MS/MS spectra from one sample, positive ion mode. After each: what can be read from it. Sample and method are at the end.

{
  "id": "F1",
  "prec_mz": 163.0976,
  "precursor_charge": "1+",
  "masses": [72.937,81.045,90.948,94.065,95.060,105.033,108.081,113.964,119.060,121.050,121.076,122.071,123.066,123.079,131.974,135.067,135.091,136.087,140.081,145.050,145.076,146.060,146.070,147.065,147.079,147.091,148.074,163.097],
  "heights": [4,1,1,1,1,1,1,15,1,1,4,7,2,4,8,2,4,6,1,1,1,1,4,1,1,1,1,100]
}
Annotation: Neutral losses: NH3 to 146.070, HCN to 136.087, C2H4 to 135.067. Fragments: 136.087 C7H10N3+, 135.067 C6H7N4+, 123.066 C5H7N4+, 122.071 C6H8N3+, 121.076 C7H9N2+, 95.060 C5H7N2+. Best ion formula, uncertain: C8H11N4+. RT 8.8 min.

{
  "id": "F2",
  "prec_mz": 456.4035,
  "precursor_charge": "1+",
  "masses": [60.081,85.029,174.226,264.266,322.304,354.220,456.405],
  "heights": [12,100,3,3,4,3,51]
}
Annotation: Best ion formula, uncertain: C27H54NO4+. Confidence 0.84. RT 8.7 min.

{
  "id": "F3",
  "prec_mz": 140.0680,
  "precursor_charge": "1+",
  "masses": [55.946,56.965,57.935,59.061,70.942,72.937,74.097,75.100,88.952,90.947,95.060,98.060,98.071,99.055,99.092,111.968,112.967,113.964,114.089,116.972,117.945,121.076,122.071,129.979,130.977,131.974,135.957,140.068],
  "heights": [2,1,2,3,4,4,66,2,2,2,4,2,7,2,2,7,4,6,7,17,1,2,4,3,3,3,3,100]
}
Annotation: Fragments with one fitting formula: 98.071 C4H8N3+, 95.060 C5H7N2+. No confident formula. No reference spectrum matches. RT 8.9 min.

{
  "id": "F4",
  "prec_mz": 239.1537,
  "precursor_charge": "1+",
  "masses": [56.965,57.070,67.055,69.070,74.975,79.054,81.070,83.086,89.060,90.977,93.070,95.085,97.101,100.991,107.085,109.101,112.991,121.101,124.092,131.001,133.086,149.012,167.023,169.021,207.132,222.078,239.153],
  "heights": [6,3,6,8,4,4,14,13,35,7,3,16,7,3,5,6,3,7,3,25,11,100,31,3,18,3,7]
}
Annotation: Fragments with one fitting formula: 107.085 C8H11+, 97.101 C7H13+, 89.060 C4H9O2+, 83.086 C6H11+, 81.070 C6H9+, 69.070 C5H9+, 67.055 C5H7+. Possible markers: 89.060 (polyethylene glycol unit). No confident formula. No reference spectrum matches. RT 8.7 min.

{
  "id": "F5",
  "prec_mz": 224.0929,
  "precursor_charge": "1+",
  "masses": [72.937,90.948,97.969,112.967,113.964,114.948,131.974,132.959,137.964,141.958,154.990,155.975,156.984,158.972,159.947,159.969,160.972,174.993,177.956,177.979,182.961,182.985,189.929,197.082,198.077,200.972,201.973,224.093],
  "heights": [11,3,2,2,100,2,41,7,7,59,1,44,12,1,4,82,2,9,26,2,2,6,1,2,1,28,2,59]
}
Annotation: Reads as inorganic or metal-containing ion. Confidence 0.80. RT 8.7 min.

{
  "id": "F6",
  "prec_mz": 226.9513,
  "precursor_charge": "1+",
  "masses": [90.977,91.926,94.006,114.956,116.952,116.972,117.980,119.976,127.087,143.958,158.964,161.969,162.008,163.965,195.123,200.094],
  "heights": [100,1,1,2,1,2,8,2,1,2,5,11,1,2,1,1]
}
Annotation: Reads as inorganic or metal-containing ion. Confidence 0.80. RT 8.9 min.

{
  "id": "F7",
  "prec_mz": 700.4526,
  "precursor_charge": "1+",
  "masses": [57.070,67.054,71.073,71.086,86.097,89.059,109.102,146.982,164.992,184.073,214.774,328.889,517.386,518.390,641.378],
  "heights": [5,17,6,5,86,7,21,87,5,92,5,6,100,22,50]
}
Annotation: Best ion formula, uncertain: C35H68NNaO9P+. Confidence 0.62. RT 8.7 min.

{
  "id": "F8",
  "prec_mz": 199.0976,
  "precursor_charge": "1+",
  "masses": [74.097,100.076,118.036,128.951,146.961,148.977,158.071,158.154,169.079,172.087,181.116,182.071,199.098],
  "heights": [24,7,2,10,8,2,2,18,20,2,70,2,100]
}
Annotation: No confident formula. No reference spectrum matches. RT 8.9 min.

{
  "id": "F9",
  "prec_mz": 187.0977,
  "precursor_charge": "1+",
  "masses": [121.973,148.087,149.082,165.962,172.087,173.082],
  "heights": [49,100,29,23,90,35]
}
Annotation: C10H11N4+; most likely C10H10N4 as [M+H]+. No structure assigned. Confidence 0.72. RT 9.1 min.

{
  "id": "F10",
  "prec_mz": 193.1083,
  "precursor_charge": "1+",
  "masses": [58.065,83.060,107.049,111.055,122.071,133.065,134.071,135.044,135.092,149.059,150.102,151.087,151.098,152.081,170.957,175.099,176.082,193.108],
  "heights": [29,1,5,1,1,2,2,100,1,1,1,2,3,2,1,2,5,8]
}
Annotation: Best ion formula, uncertain: C9H13N4O+. This ion alone may not settle the call. RT 8.7 min.

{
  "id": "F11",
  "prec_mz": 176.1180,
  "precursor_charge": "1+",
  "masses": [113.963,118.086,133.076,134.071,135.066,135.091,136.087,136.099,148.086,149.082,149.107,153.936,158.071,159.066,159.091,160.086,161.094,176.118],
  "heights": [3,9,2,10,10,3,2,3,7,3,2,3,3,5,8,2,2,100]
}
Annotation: Neutral losses: NH3 to 159.091, HCN to 149.107, C2H4 to 148.086, C3H6 to 134.071. Assigned ions: 159.091 C10H11N2+, 148.086 C8H10N3+, 134.071 C7H8N3+. Best ion formula, uncertain: C10H14N3+. Confidence 0.76. RT 9.0 min.

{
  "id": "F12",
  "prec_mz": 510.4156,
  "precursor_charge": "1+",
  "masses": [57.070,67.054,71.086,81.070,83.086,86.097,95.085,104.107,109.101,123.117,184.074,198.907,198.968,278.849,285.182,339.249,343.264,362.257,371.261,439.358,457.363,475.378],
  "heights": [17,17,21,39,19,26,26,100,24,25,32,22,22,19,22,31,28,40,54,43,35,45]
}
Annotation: Neutral losses: H2O + NH3 to 475.378. Fragments with one fitting formula: 123.117 C9H15+, 109.101 C8H13+, 104.107 C5H14NO+, 95.085 C7H11+, 86.097 C5H12N+, 83.086 C6H11+, 81.070 C6H9+, 71.086 C5H11+. Possible markers: 104.107 (choline). No confident formula. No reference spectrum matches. RT 8.7 min.

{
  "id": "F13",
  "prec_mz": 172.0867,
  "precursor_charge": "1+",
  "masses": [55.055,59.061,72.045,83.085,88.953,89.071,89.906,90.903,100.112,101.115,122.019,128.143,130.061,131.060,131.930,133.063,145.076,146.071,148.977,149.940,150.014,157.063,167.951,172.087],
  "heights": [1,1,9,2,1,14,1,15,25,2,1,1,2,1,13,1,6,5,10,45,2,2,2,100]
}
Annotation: Neutral losses: HCN to 145.076. Ion formula C10H10N3+; adduct and structure open. This ion alone may not settle the call. RT 8.8 min.

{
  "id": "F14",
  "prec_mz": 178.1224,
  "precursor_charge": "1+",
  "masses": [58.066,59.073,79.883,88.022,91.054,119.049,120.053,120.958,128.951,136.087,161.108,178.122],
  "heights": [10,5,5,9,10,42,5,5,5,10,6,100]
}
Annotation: Neutral losses: C3H9N to 119.049. Ion formula C11H16NO+; adduct and structure open. This scan alone may not settle the call. Confidence 0.98. RT 9.5 min.
Ranked candidates for C11H16NO [M]+: (2-formylphenyl)methyl-trimethylazanium, C[N+](C)(C)Cc1ccccc1C=O (0.07); (3-formylphenyl)methyl-trimethylazanium, C[N+](C)(C)Cc1cccc(C=O)c1 (0.04); other (0.89)

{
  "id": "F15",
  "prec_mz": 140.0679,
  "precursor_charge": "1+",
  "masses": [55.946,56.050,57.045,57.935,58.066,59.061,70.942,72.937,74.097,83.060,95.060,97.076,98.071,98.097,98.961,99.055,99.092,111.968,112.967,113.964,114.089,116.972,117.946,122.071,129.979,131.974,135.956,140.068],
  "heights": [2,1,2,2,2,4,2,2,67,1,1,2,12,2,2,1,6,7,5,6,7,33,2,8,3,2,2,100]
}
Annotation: Fragments with one fitting formula: 98.071 C4H8N3+. No confident formula. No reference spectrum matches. RT 9.4 min.

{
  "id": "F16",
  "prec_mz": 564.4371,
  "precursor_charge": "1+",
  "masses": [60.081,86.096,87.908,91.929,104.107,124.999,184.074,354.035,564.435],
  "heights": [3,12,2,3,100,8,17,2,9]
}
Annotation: C30H63NO6P+; most likely C30H62NO6P as [M+H]+. No structure assigned. Confidence 0.94. RT 8.6 min.

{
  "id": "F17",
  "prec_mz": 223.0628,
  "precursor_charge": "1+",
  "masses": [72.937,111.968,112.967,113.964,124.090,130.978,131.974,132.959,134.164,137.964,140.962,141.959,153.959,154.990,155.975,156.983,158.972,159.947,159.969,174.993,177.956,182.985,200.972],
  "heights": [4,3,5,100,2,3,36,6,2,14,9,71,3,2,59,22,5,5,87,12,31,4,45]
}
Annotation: Reads as inorganic or metal-containing ion. Confidence 0.80. RT 9.2 min.

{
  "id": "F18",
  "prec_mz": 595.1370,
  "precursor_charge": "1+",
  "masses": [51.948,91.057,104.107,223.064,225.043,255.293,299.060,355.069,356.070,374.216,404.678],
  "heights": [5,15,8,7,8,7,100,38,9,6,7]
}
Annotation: Reads as siloxane background ion. Confidence 0.95. RT 8.9 min.

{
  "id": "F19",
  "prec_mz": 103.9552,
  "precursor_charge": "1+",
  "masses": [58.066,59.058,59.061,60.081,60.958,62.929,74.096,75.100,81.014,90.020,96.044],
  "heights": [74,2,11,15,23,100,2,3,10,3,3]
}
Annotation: No confident formula. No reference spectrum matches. RT 8.8 min.

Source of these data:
Species: Homo sapiens
Mass spectrometer: Q Exactive
Material: serum (NIST SRM 1950)
Dose: dilution factor 1
Extract: 80% ethanol
Method: Kinetex 2.6 um C18
Title: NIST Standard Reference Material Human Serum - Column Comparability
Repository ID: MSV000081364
